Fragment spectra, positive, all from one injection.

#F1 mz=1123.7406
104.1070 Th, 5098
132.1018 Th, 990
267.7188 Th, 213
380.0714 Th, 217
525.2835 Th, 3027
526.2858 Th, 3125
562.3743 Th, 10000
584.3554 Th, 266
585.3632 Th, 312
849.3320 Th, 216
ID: Ion formula probably C64H103N2O14+. Another ion of the same compound would help confirm this. Much of the strong signal is not assigned to this ion. Elutes at 10.1 min.

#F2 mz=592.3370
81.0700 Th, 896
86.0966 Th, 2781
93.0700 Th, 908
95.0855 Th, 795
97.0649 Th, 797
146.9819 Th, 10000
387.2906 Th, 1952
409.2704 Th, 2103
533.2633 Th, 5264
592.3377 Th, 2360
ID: Likely the lipid LPC 22:5 (C30H52NO7P, [M+Na]+). Elutes at 10.1 min.
Annotated peaks: m/z 592.3377 C30H52NNaO7P+ precursor; m/z 533.2633 C27H43NaO7P+ loss of C3H9N; m/z 387.2906 C25H39O3+; m/z 146.9819 C2H5NaO4P+; m/z 97.0649 C6H9O+; m/z 95.0855 C7H11+; m/z 93.0700 C7H9+; m/z 86.0966 C5H12N+; m/z 81.0700 C6H9+

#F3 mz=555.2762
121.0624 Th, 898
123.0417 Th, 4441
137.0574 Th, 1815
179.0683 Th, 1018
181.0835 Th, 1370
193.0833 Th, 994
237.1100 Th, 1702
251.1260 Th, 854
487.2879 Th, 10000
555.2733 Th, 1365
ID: Ranked ion formulas (unconfirmed): C26H44NaO11+ (score 0.08, explains 94%). Elutes at 10.1 min.

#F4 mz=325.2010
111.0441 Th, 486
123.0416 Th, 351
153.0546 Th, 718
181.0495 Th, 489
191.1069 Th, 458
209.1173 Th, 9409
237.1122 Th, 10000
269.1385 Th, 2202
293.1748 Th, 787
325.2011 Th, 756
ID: C18H29O5+; most likely C18H28O5 as [M+H]+. No structure assigned. Elutes at 10.1 min.
Annotated peaks: m/z 325.2011 C18H29O5+ precursor; m/z 293.1748 C17H25O4+ loss of CH4O; m/z 269.1385 C14H21O5+ loss of C4H8; m/z 237.1122 C13H17O4+ loss of C5H12O; m/z 209.1173 C12H17O3+; m/z 191.1069 C12H15O2+; m/z 181.0495 C9H9O4+; m/z 153.0546 C8H9O3+; m/z 111.0441 C6H7O2+

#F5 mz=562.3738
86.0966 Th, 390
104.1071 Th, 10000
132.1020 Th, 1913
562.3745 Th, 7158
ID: [M+H]+ of C32H51NO7; a weak lead is LDGCC 22:6, CCC=CCC=CCC=CCC=CCC=CCC=CCCC(=O)OCC(O)COC(OCC[N+](C)(C)C)C(=O)[O-] or something close to it. Likely class: Glycerolipids. Elutes at 10.1 min.
Chance of each structure for C32H51NO7 [M+H]+: LDGCC 22:6, CCC=CCC=CCC=CCC=CCC=CCC=CCCC(=O)OCC(O)COC(OCC[N+](C)(C)C)C(=O)[O-] (0.67); CCC=CCC=CCC=CCC=CCC=CCC=CCCC(=O)OC(CO)COC(OCC[N+](C)(C)C)C(=O)[O-] (in silico) (0.03); something else (0.30)
Annotated peaks: m/z 562.3745 C32H52NO7+ precursor; m/z 132.1020 C6H14NO2+; m/z 104.1071 C5H14NO+

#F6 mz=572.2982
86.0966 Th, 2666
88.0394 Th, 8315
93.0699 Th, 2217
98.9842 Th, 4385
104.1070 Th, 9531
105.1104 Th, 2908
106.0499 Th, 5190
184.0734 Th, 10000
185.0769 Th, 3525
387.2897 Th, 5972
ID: A weak lead: LPS 22:5, C28H46NO9P, [M+H]+. Elutes at 10.1 min.
Annotated peaks: m/z 387.2897 C25H39O3+; m/z 184.0734 C5H15NO4P+; m/z 106.0499 C3H8NO3+; m/z 104.1070 C5H14NO+; m/z 98.9842 H4O4P+; m/z 93.0699 C7H9+; m/z 88.0394 C3H6NO2+; m/z 86.0966 C5H12N+

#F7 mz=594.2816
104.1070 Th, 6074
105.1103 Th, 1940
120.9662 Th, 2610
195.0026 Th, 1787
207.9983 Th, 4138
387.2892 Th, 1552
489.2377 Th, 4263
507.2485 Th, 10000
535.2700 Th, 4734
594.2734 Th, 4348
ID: A weak lead: LPS 22:5, C28H46NO9P, [M+Na]+. Another ion of the same compound would help confirm this. Elutes at 10.1 min.
Annotated peaks: m/z 535.2700 C28H42NO7P+•; m/z 507.2485 C25H41NaO7P+ loss of C3H5NO2; m/z 489.2377 C25H39NaO6P+; m/z 387.2892 C25H39O3+; m/z 207.9983 C3H8NNaO6P+; m/z 195.0026 C3H9NaO6P+; m/z 104.1070 C5H14NO+

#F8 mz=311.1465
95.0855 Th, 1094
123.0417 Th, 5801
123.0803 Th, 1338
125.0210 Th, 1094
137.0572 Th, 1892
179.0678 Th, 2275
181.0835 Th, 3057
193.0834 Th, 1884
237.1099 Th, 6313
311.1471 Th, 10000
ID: C14H24NaO6+; most likely C14H24O6 as [M+Na]+. No structure assigned. Elutes at 10.1 min.
Annotated peaks: m/z 311.1471 C14H24NaO6+ precursor; m/z 237.1099 C11H18NaO4+ loss of C3H6O2; m/z 193.0834 C9H14NaO3+; m/z 181.0835 C8H14NaO3+; m/z 179.0678 C8H12NaO3+; m/z 137.0572 C6H10NaO2+; m/z 125.0210 C4H6NaO3+; m/z 95.0855 C7H11+

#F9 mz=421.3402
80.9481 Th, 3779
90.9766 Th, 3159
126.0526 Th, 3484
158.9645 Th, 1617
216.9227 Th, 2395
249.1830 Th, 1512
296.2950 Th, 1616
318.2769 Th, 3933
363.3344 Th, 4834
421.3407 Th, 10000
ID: Likely pendecamaine, CCCCCCCCCCCCCCCC(=O)NCCC[N+](C)(C)CC(=O)[O-] or a close isomer (C23H46N2O3, [M+Na]+). Elutes at 10.2 min.
Chance of each structure for C23H46N2O3 [M+Na]+: pendecamaine, CCCCCCCCCCCCCCCC(=O)NCCC[N+](C)(C)CC(=O)[O-] (0.76); something else (0.24)
Annotated peaks: m/z 421.3407 C23H46N2NaO3+ precursor; m/z 363.3344 C21H44N2NaO+ loss of C2H2O2; m/z 318.2769 C19H37NNaO+; m/z 296.2950 C19H38NO+; m/z 249.1830 C14H26NaO2+; m/z 126.0526 C4H9NNaO2+

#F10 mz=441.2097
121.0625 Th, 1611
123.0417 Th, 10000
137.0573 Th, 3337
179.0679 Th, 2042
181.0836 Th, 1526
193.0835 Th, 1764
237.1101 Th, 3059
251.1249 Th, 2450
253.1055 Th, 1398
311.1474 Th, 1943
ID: C20H34NaO9+; most likely C20H34O9 as [M+Na]+. No structure assigned. Elutes at 10.2 min.
Annotated peaks: m/z 311.1474 C14H24NaO6+; m/z 253.1055 C11H18NaO5+; m/z 251.1249 C12H20NaO4+; m/z 237.1101 C11H18NaO4+; m/z 193.0835 C9H14NaO3+; m/z 181.0836 C8H14NaO3+; m/z 179.0679 C8H12NaO3+; m/z 137.0573 C6H10NaO2+; m/z 121.0625 C6H10NaO+

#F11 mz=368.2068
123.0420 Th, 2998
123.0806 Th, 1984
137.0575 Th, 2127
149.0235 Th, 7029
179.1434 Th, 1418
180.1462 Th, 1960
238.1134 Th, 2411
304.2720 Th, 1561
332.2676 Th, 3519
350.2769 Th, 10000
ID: The ion is C19H30NO6+. This scan alone may not settle the call. Elutes at 10.3 min.

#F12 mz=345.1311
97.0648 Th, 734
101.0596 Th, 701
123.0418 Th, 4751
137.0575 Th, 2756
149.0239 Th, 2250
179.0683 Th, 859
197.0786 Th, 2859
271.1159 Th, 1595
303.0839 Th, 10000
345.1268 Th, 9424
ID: Ranked ion formulas (unconfirmed): C17H22NaO6+ (score 0.25, explains 97%). Neutral losses: C3H6 to 303.0839. Low-mass fragments fit 101.0596 C5H9O2+, 97.0648 C6H9O+. Elutes at 10.3 min.

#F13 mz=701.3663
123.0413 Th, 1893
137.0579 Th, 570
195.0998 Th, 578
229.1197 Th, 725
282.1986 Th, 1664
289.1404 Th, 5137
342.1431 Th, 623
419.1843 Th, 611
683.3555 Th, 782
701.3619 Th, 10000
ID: Neutral losses: H2O to 683.3555. Elutes at 10.3 min.

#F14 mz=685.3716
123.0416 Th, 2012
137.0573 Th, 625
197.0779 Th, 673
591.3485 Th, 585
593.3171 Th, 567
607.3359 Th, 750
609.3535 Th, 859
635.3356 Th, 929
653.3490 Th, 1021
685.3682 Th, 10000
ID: No confident match or formula. Elutes at 10.3 min.

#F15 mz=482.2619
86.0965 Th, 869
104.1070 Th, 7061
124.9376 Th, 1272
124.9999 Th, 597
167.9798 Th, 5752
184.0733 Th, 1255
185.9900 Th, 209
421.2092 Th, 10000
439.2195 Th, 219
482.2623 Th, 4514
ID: Low-mass fragments fit 104.1070 C5H14NO+, 86.0965 C5H12N+. Elutes at 10.3 min.

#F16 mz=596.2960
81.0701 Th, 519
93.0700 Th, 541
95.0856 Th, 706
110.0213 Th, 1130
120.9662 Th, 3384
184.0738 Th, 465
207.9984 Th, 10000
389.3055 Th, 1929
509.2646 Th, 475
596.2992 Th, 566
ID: A weak lead: LPS 22:4, C28H48NO9P, [M+Na]+. Elutes at 10.4 min.
Annotated peaks: m/z 596.2992 C28H48NNaO9P+ precursor; m/z 509.2646 C25H43NaO7P+ loss of C3H5NO2; m/z 389.3055 C25H41O3+; m/z 207.9984 C3H8NNaO6P+; m/z 110.0213 C3H5NNaO2+; m/z 95.0856 C7H11+; m/z 93.0700 C7H9+; m/z 81.0701 C6H9+

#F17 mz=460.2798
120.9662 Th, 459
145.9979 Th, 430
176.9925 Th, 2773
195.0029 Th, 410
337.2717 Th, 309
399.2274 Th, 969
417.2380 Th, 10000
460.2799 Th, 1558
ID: A weak lead: LPE O-16:1, C21H44NO6P, [M+Na]+. Elutes at 10.4 min.
Annotated peaks: m/z 460.2799 C21H44NNaO6P+ precursor; m/z 417.2380 C19H39NaO6P+ loss of C2H5N; m/z 399.2274 C19H37NaO5P+ loss of C2H7NO; m/z 195.0029 C3H9NaO6P+; m/z 176.9925 C3H7NaO5P+; m/z 145.9979 C2H6NNaO3P+

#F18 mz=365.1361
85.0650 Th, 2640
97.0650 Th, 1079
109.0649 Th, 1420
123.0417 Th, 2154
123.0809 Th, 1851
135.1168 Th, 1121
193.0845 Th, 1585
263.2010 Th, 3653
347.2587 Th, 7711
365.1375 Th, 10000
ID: Ion formula probably C20H22NaO5+. This scan alone may not settle the call. Elutes at 10.4 min.
Annotated peaks: m/z 365.1375 C20H22NaO5+ precursor; m/z 193.0845 C9H14NaO3+; m/z 135.1168 C10H15+; m/z 109.0649 C7H9O+; m/z 97.0650 C6H9O+; m/z 85.0650 C5H9O+

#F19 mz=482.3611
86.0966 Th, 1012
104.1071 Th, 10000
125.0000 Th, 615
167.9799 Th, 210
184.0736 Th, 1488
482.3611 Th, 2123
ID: Likely the lipid LPC O-16:0 (C24H52NO6P, [M+H]+). Elutes at 10.4 min.
Annotated peaks: m/z 482.3611 C24H53NO6P+ precursor; m/z 184.0736 C5H15NO4P+; m/z 125.0000 C2H6O4P+; m/z 104.1071 C5H14NO+; m/z 86.0966 C5H12N+

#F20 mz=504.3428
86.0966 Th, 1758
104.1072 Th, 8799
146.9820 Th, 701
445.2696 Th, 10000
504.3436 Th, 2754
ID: A weak lead: LPC O-16:0, C24H52NO6P, [M+Na]+. Elutes at 10.4 min.
Annotated peaks: m/z 504.3436 C24H52NNaO6P+ precursor; m/z 445.2696 C21H43NaO6P+ loss of C3H9N; m/z 146.9820 C2H5NaO4P+; m/z 104.1072 C5H14NO+; m/z 86.0966 C5H12N+

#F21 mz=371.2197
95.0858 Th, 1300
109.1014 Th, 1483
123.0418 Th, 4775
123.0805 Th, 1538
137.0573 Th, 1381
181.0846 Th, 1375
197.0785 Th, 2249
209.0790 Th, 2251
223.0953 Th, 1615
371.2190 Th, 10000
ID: C21H32NaO4+; most likely C21H32O4 as [M+Na]+. No structure assigned. Elutes at 10.4 min.
Annotated peaks: m/z 371.2190 C21H32NaO4+ precursor; m/z 209.0790 C9H14NaO4+; m/z 197.0785 C8H14NaO4+; m/z 181.0846 C8H14NaO3+; m/z 137.0573 C6H10NaO2+; m/z 109.1014 C8H13+; m/z 95.0858 C7H11+

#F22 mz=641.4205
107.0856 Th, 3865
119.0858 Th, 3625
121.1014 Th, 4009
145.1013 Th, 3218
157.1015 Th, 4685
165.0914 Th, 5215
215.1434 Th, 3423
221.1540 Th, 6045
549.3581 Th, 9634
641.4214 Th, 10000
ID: The ion is C42H57O5+. Likely class: Prenol lipids. Elutes at 10.4 min.
Chance of each structure for C42H58O6 [M+H-H2O]+: Fucoxanthin, CC(=O)OC1CC(C)(C)C(=C=CC(C)=CC=CC(C)=CC=CC=C(C)C=CC=C(C)C(=O)CC23OC2(C)CC(O)CC3(C)C)C(C)(O)C1 (0.23); something else (0.77)
Annotated peaks: m/z 641.4214 C42H57O5+ precursor; m/z 549.3581 C35H49O5+ loss of C7H8; m/z 221.1540 C14H21O2+; m/z 215.1434 C15H19O+; m/z 165.0914 C10H13O2+; m/z 157.1015 C12H13+; m/z 145.1013 C11H13+; m/z 121.1014 C9H13+; m/z 119.0858 C9H11+; m/z 107.0856 C8H11+

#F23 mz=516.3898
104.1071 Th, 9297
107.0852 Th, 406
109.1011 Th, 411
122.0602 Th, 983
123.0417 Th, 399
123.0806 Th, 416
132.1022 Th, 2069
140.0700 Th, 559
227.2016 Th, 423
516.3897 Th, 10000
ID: [M+H]+ of C28H53NO7; a weak lead is LDGCC 18:1, CCCCCCCCC=CCCCCCCCC(=O)OCC(O)COC(OCC[N+](C)(C)C)C(=O)[O-] or something close to it. Elutes at 10.4 min.
Chance of each structure for C28H53NO7 [M+H]+: LDGCC 18:1, CCCCCCCCC=CCCCCCCCC(=O)OCC(O)COC(OCC[N+](C)(C)C)C(=O)[O-] (0.60); something else (0.40)
Annotated peaks: m/z 516.3897 C28H54NO7+ precursor; m/z 227.2016 C14H27O2+; m/z 140.0700 C7H10NO2+; m/z 132.1022 C6H14NO2+; m/z 122.0602 C7H8NO+; m/z 109.1011 C8H13+; m/z 107.0852 C8H11+; m/z 104.1071 C5H14NO+

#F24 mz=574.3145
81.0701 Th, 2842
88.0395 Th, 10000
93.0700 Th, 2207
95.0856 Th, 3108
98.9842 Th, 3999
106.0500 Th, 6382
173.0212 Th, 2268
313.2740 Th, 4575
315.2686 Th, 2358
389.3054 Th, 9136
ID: A weak lead: LPS 22:4, C28H48NO9P, [M+H]+. Elutes at 10.4 min.
Annotated peaks: m/z 389.3054 C25H41O3+; m/z 315.2686 C22H35O+; m/z 313.2740 C19H37O3+; m/z 173.0212 C3H10O6P+; m/z 106.0500 C3H8NO3+; m/z 98.9842 H4O4P+; m/z 95.0856 C7H11+; m/z 93.0700 C7H9+; m/z 88.0395 C3H6NO2+; m/z 81.0701 C6H9+

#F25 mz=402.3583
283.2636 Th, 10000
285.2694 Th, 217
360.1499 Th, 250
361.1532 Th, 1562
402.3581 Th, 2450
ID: [M]+ of C23H48NO4; a weak lead is 2-hexadecanoyloxyethyl-bis(2-hydroxyethyl)-methylazanium, CCCCCCCCCCCCCCCC(=O)OCC[N+](C)(CCO)CCO or something close to it. Elutes at 10.5 min.
Chance of each structure: 2-hexadecanoyloxyethyl-bis(2-hydroxyethyl)-methylazanium, CCCCCCCCCCCCCCCC(=O)OCC[N+](C)(CCO)CCO as [M]+ (0.68); 2-[2-[2-(methylamino)ethoxy]ethoxy]ethyl hexadecanoate, CCCCCCCCCCCCCCCC(=O)OCCOCCOCCNC as [M+H]+ (0.03); something else (0.29)
Annotated peaks: m/z 402.3581 C23H48NO4+ precursor; m/z 283.2636 C18H35O2+

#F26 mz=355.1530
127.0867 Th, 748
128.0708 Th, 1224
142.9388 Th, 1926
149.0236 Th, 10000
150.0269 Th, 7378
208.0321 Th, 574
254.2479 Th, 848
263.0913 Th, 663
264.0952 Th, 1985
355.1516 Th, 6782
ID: Low-mass fragments fit 128.0708 C6H10NO2+, 127.0867 C6H11N2O+. Elutes at 10.5 min.

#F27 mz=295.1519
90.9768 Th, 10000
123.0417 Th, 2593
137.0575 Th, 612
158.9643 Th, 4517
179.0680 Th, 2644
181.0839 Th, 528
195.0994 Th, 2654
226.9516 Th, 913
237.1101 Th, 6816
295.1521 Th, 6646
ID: Ion formula probably C14H24NaO5+. Elutes at 10.5 min.
Annotated peaks: m/z 295.1521 C14H24NaO5+ precursor; m/z 237.1101 C11H18NaO4+ loss of C3H6O; m/z 195.0994 C9H16NaO3+; m/z 181.0839 C8H14NaO3+; m/z 179.0680 C8H12NaO3+; m/z 137.0575 C6H10NaO2+

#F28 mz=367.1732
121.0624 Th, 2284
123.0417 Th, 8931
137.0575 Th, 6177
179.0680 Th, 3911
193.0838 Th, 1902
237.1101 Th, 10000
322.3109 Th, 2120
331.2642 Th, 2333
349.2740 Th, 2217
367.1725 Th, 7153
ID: C17H28NaO7+; most likely C17H28O7 as [M+Na]+. No structure assigned. Elutes at 10.6 min.
Annotated peaks: m/z 367.1725 C17H28NaO7+ precursor; m/z 237.1101 C11H18NaO4+; m/z 193.0838 C9H14NaO3+; m/z 179.0680 C8H12NaO3+; m/z 137.0575 C6H10NaO2+; m/z 121.0624 C6H10NaO+

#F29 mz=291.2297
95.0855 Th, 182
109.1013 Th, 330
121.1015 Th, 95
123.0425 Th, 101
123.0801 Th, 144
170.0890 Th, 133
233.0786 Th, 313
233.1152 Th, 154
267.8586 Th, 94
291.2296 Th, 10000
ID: C17H32NaO2+; most likely C17H32O2 as [M+Na]+. No structure assigned. Another ion of the same compound would help confirm this. Elutes at 10.6 min.
Annotated peaks: m/z 291.2296 C17H32NaO2+ precursor; m/z 121.1015 C9H13+; m/z 109.1013 C8H13+; m/z 95.0855 C7H11+

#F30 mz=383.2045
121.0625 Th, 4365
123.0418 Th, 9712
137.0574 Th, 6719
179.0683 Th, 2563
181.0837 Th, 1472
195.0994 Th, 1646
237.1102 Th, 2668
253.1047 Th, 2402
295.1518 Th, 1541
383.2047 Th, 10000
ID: C18H32NaO7+; most likely C18H32O7 as [M+Na]+. No structure assigned. Elutes at 10.6 min.
Annotated peaks: m/z 383.2047 C18H32NaO7+ precursor; m/z 295.1518 C14H24NaO5+ loss of C4H8O2; m/z 253.1047 C11H18NaO5+; m/z 237.1102 C11H18NaO4+; m/z 195.0994 C9H16NaO3+; m/z 181.0837 C8H14NaO3+; m/z 179.0683 C8H12NaO3+; m/z 137.0574 C6H10NaO2+; m/z 121.0625 C6H10NaO+

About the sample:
Source given for the study: Coral
MS platform: Q Exactive
Material: whole coral
Project: Coral Organelles
Repository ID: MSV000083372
